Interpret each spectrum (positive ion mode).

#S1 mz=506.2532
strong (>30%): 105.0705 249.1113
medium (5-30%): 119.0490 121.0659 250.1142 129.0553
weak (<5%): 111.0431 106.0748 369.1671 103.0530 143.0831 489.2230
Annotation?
Fragments with one fitting formula: 129.0553 C6H9O3+, 105.0705 C8H9+. Elutes at 7.6 min.

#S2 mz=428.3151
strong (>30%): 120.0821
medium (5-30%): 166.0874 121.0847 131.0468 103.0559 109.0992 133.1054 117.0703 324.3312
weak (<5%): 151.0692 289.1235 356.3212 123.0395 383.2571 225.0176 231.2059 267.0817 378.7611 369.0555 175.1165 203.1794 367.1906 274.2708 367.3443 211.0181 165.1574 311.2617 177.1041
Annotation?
The ion is C27H42NO3+. A better scan would help confirm this. Elutes at 7.9 min.

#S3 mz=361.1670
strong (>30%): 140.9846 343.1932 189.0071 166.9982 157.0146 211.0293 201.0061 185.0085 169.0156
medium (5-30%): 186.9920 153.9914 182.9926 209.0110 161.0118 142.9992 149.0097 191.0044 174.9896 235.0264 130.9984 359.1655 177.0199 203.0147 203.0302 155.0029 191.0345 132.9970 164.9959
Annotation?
Reads as metal adduct ion. (p = 0.82). Elutes at 7.9 min.

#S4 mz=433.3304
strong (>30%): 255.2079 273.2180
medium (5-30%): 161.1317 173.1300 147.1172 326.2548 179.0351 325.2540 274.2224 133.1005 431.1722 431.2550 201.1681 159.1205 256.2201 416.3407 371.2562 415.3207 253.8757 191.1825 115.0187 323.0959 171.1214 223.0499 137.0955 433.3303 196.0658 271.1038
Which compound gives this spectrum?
The ion is C27H45O4+. Some main peaks are unassigned, so the spectrum may be mixed. Elutes at 7.0 min.

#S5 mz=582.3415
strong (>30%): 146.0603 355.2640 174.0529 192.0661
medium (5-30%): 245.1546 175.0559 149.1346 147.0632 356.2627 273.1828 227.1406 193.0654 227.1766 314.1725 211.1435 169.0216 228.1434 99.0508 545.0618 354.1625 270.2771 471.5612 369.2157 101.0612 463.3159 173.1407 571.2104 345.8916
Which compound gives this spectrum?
Ion C34H48NO7+, likely [M+H]+ of C34H47NO7; structure open. Likely class: Steroids and steroid derivatives. A better scan would help confirm this. (p = 0.91). Elutes at 6.1 min.
Annotated peaks: m/z 146.0603 C9H8NO+ | m/z 192.0661 C10H10NO3+ | m/z 193.0654 C14H9O+ | m/z 245.1546 C16H21O2+ | m/z 355.2640 C24H35O2+
Structure candidates for C34H47NO7 [M+H]+, most likely first: CC(CCC(=O)O)C1CCC2C3C(O)CC4CC(OC(=O)CC5C(=O)Nc6ccccc65)CCC4(C)C3CC(O)C12C (in silico): 0.15 | something else: 0.85

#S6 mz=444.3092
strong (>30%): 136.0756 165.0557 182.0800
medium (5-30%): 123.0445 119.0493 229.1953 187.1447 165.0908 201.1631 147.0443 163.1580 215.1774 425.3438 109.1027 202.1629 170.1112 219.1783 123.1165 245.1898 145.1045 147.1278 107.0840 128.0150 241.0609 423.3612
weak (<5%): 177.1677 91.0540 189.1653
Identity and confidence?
A weak lead: FA 18:2 amide of tyrosine, C27H41NO4, [M+H]+. A better scan would help confirm this. (p = 0.53). Elutes at 7.2 min.
Annotated peaks: m/z 91.0540 C7H7+ | m/z 119.0493 C8H7O+ | m/z 123.0445 C7H7O2+ | m/z 123.1165 C9H15+ | m/z 136.0756 C8H10NO+ | m/z 147.0443 C9H7O2+ | m/z 165.0908 C10H13O2+ | m/z 201.1631 C15H21+ | m/z 229.1953 C17H25+ | m/z 245.1898 C17H25O+

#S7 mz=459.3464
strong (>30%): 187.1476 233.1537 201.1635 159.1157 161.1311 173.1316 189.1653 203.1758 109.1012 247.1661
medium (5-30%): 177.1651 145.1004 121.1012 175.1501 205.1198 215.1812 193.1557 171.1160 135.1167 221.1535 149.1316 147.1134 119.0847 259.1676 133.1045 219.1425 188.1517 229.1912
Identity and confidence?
Ion C29H47O4+, likely [M+H]+ of C29H46O4; structure open. Elutes at 6.1 min.

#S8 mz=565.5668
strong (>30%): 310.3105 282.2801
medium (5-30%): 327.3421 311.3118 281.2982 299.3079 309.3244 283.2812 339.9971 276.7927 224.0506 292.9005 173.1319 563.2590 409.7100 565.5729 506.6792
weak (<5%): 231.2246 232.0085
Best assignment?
Likely N-[2-(hexadecanoylamino)ethyl]octadecanamide, CCCCCCCCCCCCCCCCCC(=O)NCCNC(=O)CCCCCCCCCCCCCCC or a close isomer (C36H72N2O2, [M+H]+). Likely class: Fatty Acyls. A better scan would help confirm this. (p = 0.74). Elutes at 8.9 min.
Annotated peaks: m/z 173.1319 C13H17+ | m/z 282.2801 C18H36NO+ | m/z 310.3105 C20H40NO+ | m/z 565.5729 C36H73N2O2+ (precursor)
Structure candidates for C36H72N2O2 [M+H]+, most likely first: N-[2-(hexadecanoylamino)ethyl]octadecanamide, CCCCCCCCCCCCCCCCCC(=O)NCCNC(=O)CCCCCCCCCCCCCCC: 0.74 | something else: 0.26

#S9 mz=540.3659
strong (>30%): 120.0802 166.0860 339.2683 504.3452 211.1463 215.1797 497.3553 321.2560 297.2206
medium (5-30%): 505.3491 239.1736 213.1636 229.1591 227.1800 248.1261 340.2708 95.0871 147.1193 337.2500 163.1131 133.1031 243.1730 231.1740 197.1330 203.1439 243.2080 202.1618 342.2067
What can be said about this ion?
Tentatively Phe-DCA, CC(CCC(=O)NC(Cc1ccccc1)C(=O)O)C1CCC2C3CCC4CC(O)CCC4(C)C3CC(O)C12C (C33H49NO5, [M+H]+). Likely class: Steroids and steroid derivatives. (p = 0.69). Elutes at 6.3 min.
Annotated peaks: m/z 120.0802 C8H10N+ | m/z 166.0860 C9H12NO2+ | m/z 197.1330 C15H17+ | m/z 203.1439 C14H19O+ | m/z 213.1636 C16H21+ | m/z 215.1797 C16H23+ | m/z 227.1800 C17H23+ | m/z 229.1591 C16H21O+ | m/z 231.1740 C16H23O+ | m/z 297.2206 C21H29O+ | m/z 339.2683 C24H35O+ | m/z 342.2067 C21H28NO3+ | m/z 504.3452 C33H46NO3+ (2 H2O lost)
Structure candidates for C33H49NO5 [M+H]+, most likely first: Phe-DCA, CC(CCC(=O)NC(Cc1ccccc1)C(=O)O)C1CCC2C3CCC4CC(O)CCC4(C)C3CC(O)C12C: 0.69 | Phenylalanine conjugated chenodeoxycholic acid, CC(CCC(=O)NC(Cc1ccccc1)C(=O)O)C1CCC2C3C(O)CC4CC(O)CCC4(C)C3CCC12C: 0.04 | something else: 0.27

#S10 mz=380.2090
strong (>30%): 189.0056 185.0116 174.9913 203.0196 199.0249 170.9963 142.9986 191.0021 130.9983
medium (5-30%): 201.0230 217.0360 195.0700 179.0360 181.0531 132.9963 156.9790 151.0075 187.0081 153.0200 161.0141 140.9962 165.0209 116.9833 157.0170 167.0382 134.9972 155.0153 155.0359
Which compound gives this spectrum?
Reads as metal adduct ion. (p = 0.60). Elutes at 8.4 min.

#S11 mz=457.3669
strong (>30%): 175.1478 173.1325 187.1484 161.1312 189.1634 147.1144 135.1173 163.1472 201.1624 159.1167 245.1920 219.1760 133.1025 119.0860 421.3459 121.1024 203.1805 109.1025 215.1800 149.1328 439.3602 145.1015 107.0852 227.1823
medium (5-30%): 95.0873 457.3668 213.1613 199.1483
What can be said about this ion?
Ion C30H49O3+, likely [M+H]+ of C30H48O3; structure open. (p = 0.76). Elutes at 6.5 min.
Annotated peaks: m/z 107.0852 C8H11+ | m/z 119.0860 C9H11+ | m/z 135.1173 C10H15+ | m/z 145.1015 C11H13+ | m/z 149.1328 C11H17+ | m/z 159.1167 C12H15+ | m/z 163.1472 C12H19+ | m/z 173.1325 C13H17+ | m/z 175.1478 C13H19+ | m/z 187.1484 C14H19+ | m/z 189.1634 C14H21+ | m/z 199.1483 C15H19+ | m/z 215.1800 C16H23+ | m/z 421.3459 C30H45O+ (2 H2O lost) | m/z 457.3668 C30H49O3+ (precursor)

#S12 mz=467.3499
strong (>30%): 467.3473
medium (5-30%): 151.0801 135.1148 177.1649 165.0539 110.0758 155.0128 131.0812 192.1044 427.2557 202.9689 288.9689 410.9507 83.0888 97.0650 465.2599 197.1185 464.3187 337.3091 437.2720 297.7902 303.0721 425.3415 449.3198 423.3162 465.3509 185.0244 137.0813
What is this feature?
Best ion formula, uncertain: C29H48NaO3+. This ion alone may not settle the call. Elutes at 7.0 min.

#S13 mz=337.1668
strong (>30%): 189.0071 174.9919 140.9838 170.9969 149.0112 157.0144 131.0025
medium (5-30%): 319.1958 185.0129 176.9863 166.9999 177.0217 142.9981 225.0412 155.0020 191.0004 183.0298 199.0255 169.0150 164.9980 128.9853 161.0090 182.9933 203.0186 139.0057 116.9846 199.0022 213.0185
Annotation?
Reads as metal adduct ion. (p = 0.71). Elutes at 7.9 min.

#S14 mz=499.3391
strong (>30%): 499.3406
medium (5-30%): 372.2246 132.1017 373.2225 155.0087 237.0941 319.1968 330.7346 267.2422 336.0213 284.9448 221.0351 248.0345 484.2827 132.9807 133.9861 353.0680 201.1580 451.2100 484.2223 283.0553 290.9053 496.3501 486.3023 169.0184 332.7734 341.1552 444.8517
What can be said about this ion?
Best ion formula, uncertain: C24H52O8P+. A better scan would help confirm this. Elutes at 7.9 min.

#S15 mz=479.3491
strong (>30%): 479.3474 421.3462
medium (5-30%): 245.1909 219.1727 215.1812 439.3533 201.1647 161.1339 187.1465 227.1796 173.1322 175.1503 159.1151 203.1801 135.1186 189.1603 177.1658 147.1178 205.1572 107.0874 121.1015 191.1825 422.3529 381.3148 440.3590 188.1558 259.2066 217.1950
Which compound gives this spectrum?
Best ion formula, uncertain: C30H48NaO3+. A better scan would help confirm this. (p = 0.75). Elutes at 7.5 min.
Annotated peaks: m/z 121.1015 C9H13+ | m/z 173.1322 C13H17+ | m/z 188.1558 C14H20+• | m/z 201.1647 C15H21+ | m/z 203.1801 C15H23+ | m/z 205.1572 C12H22NaO+ | m/z 217.1950 C16H25+ | m/z 219.1727 C13H24NaO+ | m/z 227.1796 C17H23+ | m/z 245.1909 C17H25O+ | m/z 259.2066 C18H27O+ | m/z 381.3148 C27H41O+ (C3H7NaO2 lost) | m/z 421.3462 C30H45O+ (H3NaO2 lost) | m/z 479.3474 C30H48NaO3+ (precursor)

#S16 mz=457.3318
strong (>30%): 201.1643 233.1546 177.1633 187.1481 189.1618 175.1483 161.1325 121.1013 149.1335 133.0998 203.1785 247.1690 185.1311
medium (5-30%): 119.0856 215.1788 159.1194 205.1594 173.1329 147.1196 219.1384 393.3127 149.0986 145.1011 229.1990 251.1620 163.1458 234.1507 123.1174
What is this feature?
Ion C29H45O4+, likely [M+H]+ of C29H44O4; structure open. (p = 0.81). Elutes at 6.6 min.
Annotated peaks: m/z 119.0856 C9H11+ | m/z 121.1013 C9H13+ | m/z 123.1174 C9H15+ | m/z 145.1011 C11H13+ | m/z 161.1325 C12H17+ | m/z 173.1329 C13H17+ | m/z 175.1483 C13H19+ | m/z 177.1633 C13H21+ | m/z 187.1481 C14H19+ | m/z 201.1643 C15H21+ | m/z 203.1785 C15H23+ | m/z 205.1594 C14H21O+ | m/z 215.1788 C16H23+ | m/z 219.1384 C14H19O2+ | m/z 233.1546 C15H21O2+ | m/z 247.1690 C16H23O2+
Structure candidates for C29H44O4 [M+H]+, most likely first: 30-Norhederagenin, C=C1CCC2(C(=O)O)CCC3(C)C(=CCC4C5(C)CCC(O)C(C)(CO)C5CCC43C)C2C1: 0.13 | CC1CCCC2(C(=O)O)CCC3(C)C(=CCC4C5(C)CC(O)C(=O)C(C)(C)C5CCC43C)C12: 0.04 | something else: 0.83

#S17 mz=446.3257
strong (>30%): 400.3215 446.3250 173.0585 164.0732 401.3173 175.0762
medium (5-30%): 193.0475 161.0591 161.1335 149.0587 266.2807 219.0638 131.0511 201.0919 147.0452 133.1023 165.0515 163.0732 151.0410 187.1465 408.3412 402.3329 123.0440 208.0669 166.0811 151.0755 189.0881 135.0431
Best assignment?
The ion is C27H44NO4+. A better scan would help confirm this. Elutes at 6.6 min.

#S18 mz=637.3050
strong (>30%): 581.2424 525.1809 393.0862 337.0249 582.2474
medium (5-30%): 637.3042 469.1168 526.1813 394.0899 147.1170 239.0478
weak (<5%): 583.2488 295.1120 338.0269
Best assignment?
Best ion formula, uncertain: C33H51O8P2+. (p = 0.58). Elutes at 8.1 min.
Annotated peaks: m/z 147.1170 C11H15+ | m/z 239.0478 C11H12O4P+ | m/z 393.0862 C15H23O8P2+ | m/z 469.1168 C21H27O8P2+ | m/z 525.1809 C25H35O8P2+ | m/z 581.2424 C29H43O8P2+ (C4H8 lost) | m/z 637.3042 C33H51O8P2+ (precursor)
Structure candidates for C33H50O8P2 [M+H]+, most likely first: CC(C)(C)c1ccc(OP2(=O)OCC3(CO2)COP(=O)(Oc2ccc(C(C)(C)C)cc2C(C)(C)C)OC3)c(C(C)(C)C)c1: 0.47 | something else: 0.53

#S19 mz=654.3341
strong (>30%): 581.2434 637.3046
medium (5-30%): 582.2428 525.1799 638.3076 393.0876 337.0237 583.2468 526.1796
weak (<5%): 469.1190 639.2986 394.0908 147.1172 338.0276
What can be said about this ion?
Ranked ion formulas (unconfirmed): C30H56NO10S2+ 0.73. Assuming C30H56NO10S2+: fragment formulas: 637.3046 C30H53O10S2+, 582.2428 C25H44NO10S2+, 581.2434 C26H45O10S2+, 526.1796 C21H36NO10S2+, 525.1799 C22H37O10S2+, 469.1190 C18H29O10S2+, 393.0876 C12H25O10S2+, 337.0237 C11H13O10S+. Elutes at 8.1 min.

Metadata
Species: Mus musculus
Instrument: impact
Sample metadata: material: caecum tissue; health: healthy; extract: methanol-water (1:1); method: C18 RP-UHPLC, Bruker Maxis Impact, positive ESI
Project: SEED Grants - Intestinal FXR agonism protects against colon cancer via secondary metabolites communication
Tags: SEED Grants, Mouse, GNPS, Metabolomics
Accession: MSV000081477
